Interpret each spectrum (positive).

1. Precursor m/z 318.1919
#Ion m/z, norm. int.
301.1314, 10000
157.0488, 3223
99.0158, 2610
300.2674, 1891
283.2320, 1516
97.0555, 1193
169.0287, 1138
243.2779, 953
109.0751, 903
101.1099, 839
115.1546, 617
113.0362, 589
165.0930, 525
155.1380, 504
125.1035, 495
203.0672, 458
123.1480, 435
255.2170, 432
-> The ion is C15H28NO6+. This scan alone may not settle the call. Much of the strong signal is not assigned to this ion. Observed at 122 s.

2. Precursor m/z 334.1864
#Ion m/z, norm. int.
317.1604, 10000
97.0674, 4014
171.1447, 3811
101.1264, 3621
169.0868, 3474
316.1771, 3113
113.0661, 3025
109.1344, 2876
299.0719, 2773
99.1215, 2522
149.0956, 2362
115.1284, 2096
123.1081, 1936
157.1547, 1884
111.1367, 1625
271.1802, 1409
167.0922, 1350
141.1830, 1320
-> Best ion formula, uncertain: C15H28NO7+. Much of the strong signal is not assigned to this ion. Observed at 90 s.

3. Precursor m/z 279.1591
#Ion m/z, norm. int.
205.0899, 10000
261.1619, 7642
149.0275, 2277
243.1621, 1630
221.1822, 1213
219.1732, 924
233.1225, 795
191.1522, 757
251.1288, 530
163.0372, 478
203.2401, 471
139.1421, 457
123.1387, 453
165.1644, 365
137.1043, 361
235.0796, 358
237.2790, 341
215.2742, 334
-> Best ion formula, uncertain: C16H23O4+. Much of the strong signal is not assigned to this ion. Observed at 33 s.

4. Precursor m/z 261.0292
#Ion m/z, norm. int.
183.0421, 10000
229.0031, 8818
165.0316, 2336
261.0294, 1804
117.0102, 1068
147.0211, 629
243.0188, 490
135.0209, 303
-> Likely metal adduct ion. Observed at 136 s.

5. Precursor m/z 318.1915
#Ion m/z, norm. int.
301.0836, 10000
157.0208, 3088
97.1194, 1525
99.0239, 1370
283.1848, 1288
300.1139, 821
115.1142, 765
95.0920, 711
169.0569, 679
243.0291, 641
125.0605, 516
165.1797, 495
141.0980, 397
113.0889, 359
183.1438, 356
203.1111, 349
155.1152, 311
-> The ion is C15H28NO6+. This scan alone may not settle the call. Much of the strong signal is not assigned to this ion. Observed at 60 s.

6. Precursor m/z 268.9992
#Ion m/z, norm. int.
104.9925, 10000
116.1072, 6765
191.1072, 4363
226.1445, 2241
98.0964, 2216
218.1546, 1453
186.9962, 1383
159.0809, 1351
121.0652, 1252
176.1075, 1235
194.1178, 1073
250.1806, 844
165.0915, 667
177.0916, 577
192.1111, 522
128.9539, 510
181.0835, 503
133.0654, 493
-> Likely salt cluster ion: C6H9O6Na4+. Observed at 173 s.

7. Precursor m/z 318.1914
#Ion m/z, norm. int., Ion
301.1655, 10000, C15H25O6+ (NH3 lost)
157.1030, 3792, 
300.3236, 1310, 
169.1422, 1124, 
283.1679, 1008, 
115.1554, 840, 
243.1773, 613, 
109.0909, 586, 
113.1210, 549, 
127.1240, 497, 
143.1704, 450, 
141.1167, 429, 
227.2886, 401, 
183.2157, 341, 
137.1153, 333, 
111.0670, 318, 
273.1574, 309, 
-> Best ion formula, uncertain: C15H28NO6+. Observed at 19 s.

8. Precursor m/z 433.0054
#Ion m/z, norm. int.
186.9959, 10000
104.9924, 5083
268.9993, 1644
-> Likely salt cluster ion: C10H15O10Na6+. Observed at 157 s.

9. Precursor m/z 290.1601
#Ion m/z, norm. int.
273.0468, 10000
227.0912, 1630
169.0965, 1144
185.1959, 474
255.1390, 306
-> The ion is C13H24NO6+. This scan alone may not settle the call. Much of the strong signal is not assigned to this ion. Observed at 100 s.

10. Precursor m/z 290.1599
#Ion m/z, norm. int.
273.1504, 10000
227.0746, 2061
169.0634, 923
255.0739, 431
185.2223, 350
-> The ion is C13H24NO6+. This scan alone may not settle the call. Much of the strong signal is not assigned to this ion. Observed at 22 s.

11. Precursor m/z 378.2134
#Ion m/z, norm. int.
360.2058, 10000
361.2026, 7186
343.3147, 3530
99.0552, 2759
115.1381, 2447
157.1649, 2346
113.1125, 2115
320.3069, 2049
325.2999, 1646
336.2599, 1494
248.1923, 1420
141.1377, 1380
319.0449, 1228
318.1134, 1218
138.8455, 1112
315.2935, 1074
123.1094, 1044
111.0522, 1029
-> Best ion formula, uncertain: C17H32NO8+. This scan alone may not settle the call. Much of the strong signal is not assigned to this ion. Observed at 91 s.

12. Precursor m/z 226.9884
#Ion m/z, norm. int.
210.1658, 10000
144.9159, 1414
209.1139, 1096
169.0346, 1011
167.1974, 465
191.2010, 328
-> Likely salt cluster ion: C4H7O5Na4+. This scan alone may not settle the call. Observed at 171 s.

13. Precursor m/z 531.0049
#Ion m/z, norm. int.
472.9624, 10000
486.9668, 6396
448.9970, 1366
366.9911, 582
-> Likely inorganic or metal-containing ion. This scan alone may not settle the call. Observed at 165 s.

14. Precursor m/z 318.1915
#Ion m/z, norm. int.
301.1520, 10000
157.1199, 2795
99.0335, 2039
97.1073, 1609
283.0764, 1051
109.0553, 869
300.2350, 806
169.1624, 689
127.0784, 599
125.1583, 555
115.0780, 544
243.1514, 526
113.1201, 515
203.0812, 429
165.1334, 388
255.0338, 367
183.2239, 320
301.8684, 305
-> The ion is C15H28NO6+. This scan alone may not settle the call. Observed at 97 s.

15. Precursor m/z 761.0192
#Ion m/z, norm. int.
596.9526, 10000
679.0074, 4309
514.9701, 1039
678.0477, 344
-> Likely salt cluster ion: C18H27O18Na10+. This scan alone may not settle the call. Observed at 162 s.

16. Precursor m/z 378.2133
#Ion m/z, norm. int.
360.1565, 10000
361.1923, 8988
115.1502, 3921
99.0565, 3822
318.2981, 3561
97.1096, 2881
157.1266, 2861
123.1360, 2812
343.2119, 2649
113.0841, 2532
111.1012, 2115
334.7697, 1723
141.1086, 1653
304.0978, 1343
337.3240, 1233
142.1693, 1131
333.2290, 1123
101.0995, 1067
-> Best ion formula, uncertain: C17H32NO8+. This scan alone may not settle the call. Observed at 55 s.

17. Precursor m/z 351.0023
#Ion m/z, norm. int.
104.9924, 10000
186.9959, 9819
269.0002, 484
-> Likely salt cluster ion: C8H12O8Na5+. Observed at 161 s.

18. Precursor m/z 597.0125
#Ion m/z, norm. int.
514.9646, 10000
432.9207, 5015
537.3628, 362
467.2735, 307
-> Likely salt cluster ion: C14H21O14Na8+. This scan alone may not settle the call. Observed at 170 s.

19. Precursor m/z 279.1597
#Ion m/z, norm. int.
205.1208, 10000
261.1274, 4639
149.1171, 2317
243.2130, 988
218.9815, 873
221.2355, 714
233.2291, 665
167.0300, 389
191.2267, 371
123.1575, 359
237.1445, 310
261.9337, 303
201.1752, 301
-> The ion is C16H23O4+. This scan alone may not settle the call. Observed at 121 s.

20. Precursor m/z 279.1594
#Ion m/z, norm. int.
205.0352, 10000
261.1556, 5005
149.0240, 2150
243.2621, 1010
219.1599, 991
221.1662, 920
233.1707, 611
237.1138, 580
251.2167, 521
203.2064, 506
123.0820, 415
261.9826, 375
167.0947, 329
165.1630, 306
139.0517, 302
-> C16H23O4+; most likely C16H22O4 as [M+H]+. No structure assigned. Much of the strong signal is not assigned to this ion. Observed at 84 s.

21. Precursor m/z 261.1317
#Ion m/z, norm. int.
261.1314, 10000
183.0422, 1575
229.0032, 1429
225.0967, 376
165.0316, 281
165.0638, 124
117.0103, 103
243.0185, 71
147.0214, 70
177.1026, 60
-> Best ion formula, uncertain: C10H22NaO6+. Another ion of the same compound would help confirm this. Observed at 154 s.

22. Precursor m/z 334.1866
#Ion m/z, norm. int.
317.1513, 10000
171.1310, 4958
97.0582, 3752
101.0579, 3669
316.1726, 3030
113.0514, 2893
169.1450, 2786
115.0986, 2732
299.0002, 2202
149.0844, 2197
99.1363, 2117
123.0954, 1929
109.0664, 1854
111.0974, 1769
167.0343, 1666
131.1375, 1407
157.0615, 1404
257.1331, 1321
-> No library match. No formula scored well. By mass alone: 169.1450 C8H17N4+, 157.0615 C6H9N2O3+. Observed at 16 s.

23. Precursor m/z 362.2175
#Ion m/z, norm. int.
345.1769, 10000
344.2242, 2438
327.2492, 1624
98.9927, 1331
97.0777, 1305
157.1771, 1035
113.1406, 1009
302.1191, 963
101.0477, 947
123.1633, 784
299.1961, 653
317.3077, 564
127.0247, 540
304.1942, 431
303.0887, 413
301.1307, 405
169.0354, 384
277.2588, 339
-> The ion is C17H32NO7+. This scan alone may not settle the call. Observed at 86 s.

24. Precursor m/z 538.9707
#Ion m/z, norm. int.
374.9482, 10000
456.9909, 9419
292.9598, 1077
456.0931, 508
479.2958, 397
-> Likely inorganic or metal-containing ion. This scan alone may not settle the call. Observed at 167 s.

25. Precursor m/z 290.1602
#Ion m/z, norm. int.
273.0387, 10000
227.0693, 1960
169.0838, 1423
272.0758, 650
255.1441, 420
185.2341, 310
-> The ion is C13H24NO6+. This scan alone may not settle the call. Much of the strong signal is not assigned to this ion. Observed at 63 s.

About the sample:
Acquired on: LTQ Velos ETD
Run type: pooled QC
Method: lipidomics LC-MS/MS positive mode
Data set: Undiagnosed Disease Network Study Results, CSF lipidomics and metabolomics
